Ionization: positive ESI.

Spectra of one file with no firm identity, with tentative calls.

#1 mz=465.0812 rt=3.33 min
> 10 %: 92.0245,92.0306,297.0388 [C16H9O6+],447.0706 [C24H15O9+],465.0810 [C24H17O10+ (precursor)]
≤ 10 %: 391.0764
-> Best ion formula, uncertain: C24H17O10+.

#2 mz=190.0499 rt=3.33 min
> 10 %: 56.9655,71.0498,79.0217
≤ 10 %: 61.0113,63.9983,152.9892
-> Best ion formula, uncertain: C10H8NO3+. Much of the strong signal is not assigned to this ion.

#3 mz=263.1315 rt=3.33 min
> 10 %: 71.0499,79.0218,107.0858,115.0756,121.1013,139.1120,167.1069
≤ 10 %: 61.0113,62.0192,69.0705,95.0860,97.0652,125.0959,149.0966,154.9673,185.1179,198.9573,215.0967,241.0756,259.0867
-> Low-mass fragments fit 139.1120 C9H15O+, 125.0959 C8H13O+, 121.1013 C9H13+, 115.0756 C6H11O2+, 107.0858 C8H11+. Formula: undetermined. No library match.

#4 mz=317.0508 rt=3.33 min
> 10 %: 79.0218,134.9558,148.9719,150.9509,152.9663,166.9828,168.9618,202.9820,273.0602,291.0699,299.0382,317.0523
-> Likely inorganic or metal-containing ion.

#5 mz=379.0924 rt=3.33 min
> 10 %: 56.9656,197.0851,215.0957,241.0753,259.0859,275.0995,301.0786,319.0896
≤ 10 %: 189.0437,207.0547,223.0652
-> Tentative formulas, best first: C18H17F2N2O3S+, score 0.32. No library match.

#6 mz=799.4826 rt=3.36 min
> 10 %: 92.0294,107.0854 [C8H11+],125.0955 [C8H13O+],421.3456 [C30H45O+]
-> Best ion formula, uncertain: C42H71O14+.

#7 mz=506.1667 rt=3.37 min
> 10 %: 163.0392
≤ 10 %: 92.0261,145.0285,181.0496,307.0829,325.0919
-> Tentative formulas, best first: C24H28NO11+, score 0.33. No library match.

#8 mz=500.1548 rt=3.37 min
> 10 %: 123.0436 [C7H7O2+],257.0436 [C14H9O5+],331.0805 [C17H15O7+],409.0901,483.1260
-> Likely formula C25H22O10 ([M+NH4]+, ion C25H26NO10+).
Structure candidates for C25H22O10 [M+NH4]+, most likely first: catiguanin A, COC(=O)CC1c2cc(O)c(O)cc2Oc2cc(O)c3c(c21)OC(c1ccc(O)c(O)c1)C(O)C3 (31%) | not listed (69%)
